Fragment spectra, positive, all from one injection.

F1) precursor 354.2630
81.070 48 C6H9+
87.044 34 C4H7O2+
93.071 34 C7H9+
95.085 48 C7H11+
105.069 42 C8H9+
107.085 74 C8H11+
119.085 51 C9H11+
121.101 32 C9H13+
133.101 37 C10H13+
145.101 37 C11H13+
147.116 59 C11H15+
159.116 36 C12H15+ (C8H21NO4 lost)
161.131 41
199.147 37
213.162 100
227.142 34
227.177 36 C17H23+ (C3H13NO4 lost)
245.153 45
247.167 43
259.168 37 C17H23O2+ (C3H13NO2 lost)
261.184 40 C17H25O2+ (C3H11NO2 lost)
319.242 31
Assignment: Best ion formula, uncertain: C20H36NO4+.

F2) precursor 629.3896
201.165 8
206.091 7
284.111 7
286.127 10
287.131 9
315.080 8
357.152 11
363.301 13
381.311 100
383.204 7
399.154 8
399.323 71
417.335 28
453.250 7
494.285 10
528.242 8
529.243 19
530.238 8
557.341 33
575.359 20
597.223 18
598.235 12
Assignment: Best ion formula, uncertain: C33H57O11+. Much of the strong signal is not assigned to this ion.

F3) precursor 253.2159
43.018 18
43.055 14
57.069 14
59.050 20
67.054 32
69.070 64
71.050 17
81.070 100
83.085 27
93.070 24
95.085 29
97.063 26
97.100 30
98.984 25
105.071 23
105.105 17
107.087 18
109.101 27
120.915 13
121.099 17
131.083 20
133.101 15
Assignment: Candidate ion formulas, none certain: C16H29O2+, score 0.89. If C16H29O2+: assigned ions: 133.101 C10H13+, 109.101 C8H13+, 97.100 C7H13+, 95.085 C7H11+, 93.070 C7H9+, 83.085 C6H11+, 81.070 C6H9+, 71.050 C4H7O+, 69.070 C5H9+, 67.054 C5H7+, 57.069 C4H9+, 43.055 C3H7+, 43.018 C2H3O+.

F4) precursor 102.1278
41.039 22 C3H5+ (C3H11N lost)
43.019 2
43.029 13
43.054 9 C3H7+ (C3H9N lost)
46.065 33 C2H8N+ (C4H8 lost)
55.934 17
56.050 13
56.934 4
57.071 5
57.934 16
57.957 1
58.066 100 C3H8N+ (C3H8 lost)
71.930 5
72.080 11 C4H10N+ (C2H6 lost)
72.937 13
73.938 28
74.097 44 C4H12N+ (C2H4 lost)
102.127 60 C6H16N+ precursor
Assignment: Likely Triethylamine, CCN(CC)CC (C6H15N, [M+H]+). Class: Organonitrogen compounds.
Ranked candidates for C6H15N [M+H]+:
  78% Triethylamine, CCN(CC)CC
  22% something else

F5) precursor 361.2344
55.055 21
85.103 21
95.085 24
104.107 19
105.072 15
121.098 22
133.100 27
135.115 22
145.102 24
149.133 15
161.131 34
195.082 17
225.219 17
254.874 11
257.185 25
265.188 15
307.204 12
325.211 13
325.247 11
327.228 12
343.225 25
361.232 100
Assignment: Neutral losses: H2O to 343.225, 2 H2O to 325.211, 3 H2O to 307.204. Low-mass fragments fit 149.133 C11H17+, 145.102 C11H13+, 104.107 C5H14NO+, 95.085 C7H11+, 55.055 C4H7+. Often a marker: 104.107 (choline); isomers are possible. Candidate ion formulas, none certain: C17H33N2O6+, score 0.29.

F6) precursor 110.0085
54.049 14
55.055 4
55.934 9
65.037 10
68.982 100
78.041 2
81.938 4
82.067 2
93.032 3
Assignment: Reads as inorganic or metal-containing ion.

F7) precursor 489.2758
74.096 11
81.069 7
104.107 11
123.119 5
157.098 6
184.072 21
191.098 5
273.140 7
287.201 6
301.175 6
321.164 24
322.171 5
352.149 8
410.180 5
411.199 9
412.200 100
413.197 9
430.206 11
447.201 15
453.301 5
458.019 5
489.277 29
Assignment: Low-mass fragments fit 104.107 C5H14NO+, 74.096 C4H12N+.

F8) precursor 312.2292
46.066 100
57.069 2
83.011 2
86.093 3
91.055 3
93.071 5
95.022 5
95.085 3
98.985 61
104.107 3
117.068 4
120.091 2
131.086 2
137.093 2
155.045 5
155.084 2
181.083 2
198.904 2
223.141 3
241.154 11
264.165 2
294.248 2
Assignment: Low-mass fragments fit 93.071 C7H9+, 46.066 C2H8N+.

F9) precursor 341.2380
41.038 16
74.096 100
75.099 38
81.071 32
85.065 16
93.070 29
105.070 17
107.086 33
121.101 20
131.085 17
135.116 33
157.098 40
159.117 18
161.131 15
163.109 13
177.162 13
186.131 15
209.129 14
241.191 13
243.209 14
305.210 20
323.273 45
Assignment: Low-mass fragments fit 135.116 C10H15+, 121.101 C9H13+, 107.086 C8H11+, 105.070 C8H9+, 93.070 C7H9+, 81.071 C6H9+, 74.096 C4H12N+, 41.038 C3H5+.

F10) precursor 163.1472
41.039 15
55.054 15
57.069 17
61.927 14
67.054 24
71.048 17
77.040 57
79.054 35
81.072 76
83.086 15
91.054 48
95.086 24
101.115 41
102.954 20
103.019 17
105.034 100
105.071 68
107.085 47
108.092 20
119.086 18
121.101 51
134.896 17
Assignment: Best ion formula, uncertain: C12H19+.

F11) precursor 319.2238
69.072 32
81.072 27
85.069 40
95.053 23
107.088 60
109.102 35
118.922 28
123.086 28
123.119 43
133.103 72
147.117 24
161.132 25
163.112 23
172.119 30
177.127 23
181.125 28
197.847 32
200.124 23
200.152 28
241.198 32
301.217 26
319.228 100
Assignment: Low-mass fragments fit 109.102 C8H13+.

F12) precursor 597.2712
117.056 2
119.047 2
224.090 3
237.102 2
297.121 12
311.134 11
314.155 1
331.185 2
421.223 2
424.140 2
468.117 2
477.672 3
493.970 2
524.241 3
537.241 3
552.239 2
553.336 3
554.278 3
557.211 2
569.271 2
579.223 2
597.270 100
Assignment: Unassigned.

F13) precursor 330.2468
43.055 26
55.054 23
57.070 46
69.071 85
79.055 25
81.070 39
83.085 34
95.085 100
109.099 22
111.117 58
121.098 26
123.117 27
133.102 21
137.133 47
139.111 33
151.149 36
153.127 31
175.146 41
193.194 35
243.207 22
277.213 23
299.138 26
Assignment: Low-mass fragments fit 151.149 C11H19+, 137.133 C10H17+, 123.117 C9H15+, 111.117 C8H15+, 95.085 C7H11+, 83.085 C6H11+, 81.070 C6H9+, 57.070 C4H9+, 55.054 C4H7+, 43.055 C3H7+.

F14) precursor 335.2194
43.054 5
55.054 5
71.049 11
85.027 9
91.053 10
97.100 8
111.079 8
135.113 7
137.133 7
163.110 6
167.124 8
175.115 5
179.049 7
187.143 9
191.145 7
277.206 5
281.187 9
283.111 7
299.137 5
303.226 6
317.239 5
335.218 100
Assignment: Best ion formula, uncertain: C18H32NaO4+.

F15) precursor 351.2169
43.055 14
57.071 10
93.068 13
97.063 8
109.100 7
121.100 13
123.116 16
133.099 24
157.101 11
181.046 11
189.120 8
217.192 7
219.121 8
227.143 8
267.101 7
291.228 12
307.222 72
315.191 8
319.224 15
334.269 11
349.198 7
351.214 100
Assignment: Best ion formula, uncertain: C20H31O5+.

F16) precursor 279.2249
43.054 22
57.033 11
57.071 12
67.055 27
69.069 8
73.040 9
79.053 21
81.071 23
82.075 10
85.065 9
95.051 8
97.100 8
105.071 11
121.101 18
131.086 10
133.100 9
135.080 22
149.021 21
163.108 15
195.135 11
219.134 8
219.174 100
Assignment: Low-mass fragments fit 73.040 C2H5N2O+, 69.069 C5H9+, 67.055 C5H7+, 57.033 C3H5O+, 43.054 C3H7+.

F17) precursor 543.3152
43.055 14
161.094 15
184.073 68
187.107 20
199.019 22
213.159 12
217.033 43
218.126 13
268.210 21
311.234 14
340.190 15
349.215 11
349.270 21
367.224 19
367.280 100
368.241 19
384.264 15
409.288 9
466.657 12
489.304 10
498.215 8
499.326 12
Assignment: Neutral losses: CO2 to 499.326, C6H8O6 to 367.280. Low-mass fragments fit 43.055 C3H7+.

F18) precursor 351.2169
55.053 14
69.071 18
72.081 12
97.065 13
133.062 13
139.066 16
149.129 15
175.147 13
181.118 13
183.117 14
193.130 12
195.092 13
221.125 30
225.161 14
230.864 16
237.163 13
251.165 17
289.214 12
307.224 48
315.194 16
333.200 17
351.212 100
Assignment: Neutral losses: 2 H2O to 315.194. Low-mass fragments fit 97.065 C6H9O+, 72.081 C4H10N+, 69.071 C5H9+, 55.053 C4H7+.

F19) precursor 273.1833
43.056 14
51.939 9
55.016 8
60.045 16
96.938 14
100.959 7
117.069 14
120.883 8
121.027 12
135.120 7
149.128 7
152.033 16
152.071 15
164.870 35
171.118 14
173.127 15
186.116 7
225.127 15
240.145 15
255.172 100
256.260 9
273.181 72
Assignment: Neutral losses: H2O to 255.172. Low-mass fragments fit 117.069 C9H9+, 60.045 C2H6NO+.

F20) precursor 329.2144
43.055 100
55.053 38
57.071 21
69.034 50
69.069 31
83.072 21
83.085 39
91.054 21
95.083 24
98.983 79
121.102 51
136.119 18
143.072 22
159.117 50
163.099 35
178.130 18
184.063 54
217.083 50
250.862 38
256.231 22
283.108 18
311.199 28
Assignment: Low-mass fragments fit 121.102 C9H13+, 91.054 C7H7+, 83.085 C6H11+, 69.069 C5H9+, 69.034 C4H5O+, 55.053 C4H7+, 43.055 C3H7+. Often a marker: 91.054 (benzyl or tropylium); isomers are possible.

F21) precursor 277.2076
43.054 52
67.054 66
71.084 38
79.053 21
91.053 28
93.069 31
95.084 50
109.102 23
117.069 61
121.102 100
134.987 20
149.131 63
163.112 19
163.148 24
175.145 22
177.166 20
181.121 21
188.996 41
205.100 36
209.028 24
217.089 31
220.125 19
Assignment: Low-mass fragments fit 71.084 C5H11+, 67.054 C5H7+, 43.054 C3H7+.

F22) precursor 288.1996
43.054 20 C3H7+
55.057 35
67.054 12 C5H7+
69.070 100 C5H9+
76.021 32 C2H6NS+
81.070 75 C6H9+
83.087 60
86.991 19 C3H3OS+
87.026 30 C4H7S+
90.038 52 C3H8NS+ (C12H22O2 lost)
97.101 16 C7H13+ (C8H17NO2S lost)
101.040 19
109.101 52 C8H13+ (C7H17NO2S lost)
114.125 12
121.885 16
124.082 44
136.044 42
165.876 13
184.204 20
228.187 14
242.188 15
288.203 15
Assignment: Ion C15H30NO2S+, likely [M+H]+ of C15H29NO2S; structure open.
Ranked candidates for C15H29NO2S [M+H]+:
  38% 2-undecyl-1,3-thiazolidine-4-carboxylic Acid, CCCCCCCCCCCC1NC(C(=O)O)CS1
  62% something else

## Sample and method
Source: Homo sapiens
Acquired on: 6545 Q-TOF LC/MS
Study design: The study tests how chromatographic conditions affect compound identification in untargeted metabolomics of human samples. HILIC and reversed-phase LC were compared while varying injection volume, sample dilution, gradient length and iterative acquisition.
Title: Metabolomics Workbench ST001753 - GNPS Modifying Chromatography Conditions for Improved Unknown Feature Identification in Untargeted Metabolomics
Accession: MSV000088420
